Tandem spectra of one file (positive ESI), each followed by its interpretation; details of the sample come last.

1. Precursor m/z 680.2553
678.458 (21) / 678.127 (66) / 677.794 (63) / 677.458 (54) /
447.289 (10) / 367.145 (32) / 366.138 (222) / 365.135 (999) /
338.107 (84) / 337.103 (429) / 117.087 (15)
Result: Candidate ion formulas, none certain: C32H42NO15+ 0.12. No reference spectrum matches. It comes off at 11.1 min.

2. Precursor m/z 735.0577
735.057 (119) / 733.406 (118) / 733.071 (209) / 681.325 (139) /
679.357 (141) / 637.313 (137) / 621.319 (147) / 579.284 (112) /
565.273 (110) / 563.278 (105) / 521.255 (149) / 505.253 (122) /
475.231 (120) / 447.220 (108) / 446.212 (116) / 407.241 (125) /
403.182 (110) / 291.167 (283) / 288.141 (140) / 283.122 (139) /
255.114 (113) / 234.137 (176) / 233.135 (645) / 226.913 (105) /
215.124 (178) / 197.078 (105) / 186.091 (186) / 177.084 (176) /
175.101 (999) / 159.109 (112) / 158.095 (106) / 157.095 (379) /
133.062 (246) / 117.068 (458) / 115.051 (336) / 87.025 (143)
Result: Small ions: 158.095 C11H12N+, 117.068 C9H9+. Formula: undetermined. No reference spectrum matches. It comes off at 10.7 min.

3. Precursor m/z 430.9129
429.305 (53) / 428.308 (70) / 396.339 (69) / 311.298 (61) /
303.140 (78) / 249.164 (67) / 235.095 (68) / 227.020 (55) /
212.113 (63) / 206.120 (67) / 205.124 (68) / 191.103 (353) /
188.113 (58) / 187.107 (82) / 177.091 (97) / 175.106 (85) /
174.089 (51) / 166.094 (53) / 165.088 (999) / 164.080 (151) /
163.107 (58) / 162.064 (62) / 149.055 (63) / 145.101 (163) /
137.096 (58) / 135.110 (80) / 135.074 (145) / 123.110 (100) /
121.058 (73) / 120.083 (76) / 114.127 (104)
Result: Small ions: 137.096 C9H13O+, 114.127 C7H16N+. Formula: undetermined. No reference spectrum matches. It comes off at 11.6 min.

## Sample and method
Organism or sample type: Mus musculus
Instrument: maXis
Preparation in this study: Feces extracted overnight in 70:30 methanol-water, homogenized; C18 HPLC or UPLC with water-acetonitrile 0.1% formic acid gradient; Bruker maXis qTOF, positive-ion data-dependent MS/MS.
Material: feces
Strain: C57BL/6NHsd
Study: Letrozole Treated Mice Fecal Metabolome
Repository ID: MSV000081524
